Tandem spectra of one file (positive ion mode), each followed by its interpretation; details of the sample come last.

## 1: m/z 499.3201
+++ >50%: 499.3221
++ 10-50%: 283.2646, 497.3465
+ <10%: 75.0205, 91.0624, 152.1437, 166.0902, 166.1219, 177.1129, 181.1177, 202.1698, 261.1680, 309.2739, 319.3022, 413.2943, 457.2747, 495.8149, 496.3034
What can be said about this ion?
Tentative composition C29H48NaO3S+. This ion alone may not settle the call. Retention time: 7.4 min.

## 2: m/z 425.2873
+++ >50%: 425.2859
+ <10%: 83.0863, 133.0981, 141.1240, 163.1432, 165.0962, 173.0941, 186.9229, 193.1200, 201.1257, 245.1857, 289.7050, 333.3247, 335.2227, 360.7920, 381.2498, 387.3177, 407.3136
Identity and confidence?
Tentative composition C22H42NaO6+. A better scan would help confirm this. Retention time: 7.5 min.

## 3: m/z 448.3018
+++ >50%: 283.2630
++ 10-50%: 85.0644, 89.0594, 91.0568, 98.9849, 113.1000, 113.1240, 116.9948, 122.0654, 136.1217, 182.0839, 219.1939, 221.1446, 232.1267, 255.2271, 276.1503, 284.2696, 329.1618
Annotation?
Fragments with one fitting formula: 89.0594 C4H9O2+. No formula scored well. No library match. Retention time: 7.4 min.

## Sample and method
Organism: Homo sapiens
Mass spectrometer: maXis
Study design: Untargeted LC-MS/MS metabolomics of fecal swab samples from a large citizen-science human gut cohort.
Clinical group: healthy
Extract: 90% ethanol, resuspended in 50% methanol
Material: feces
Title: AmericanGut3K dataset
Tags: Fecal
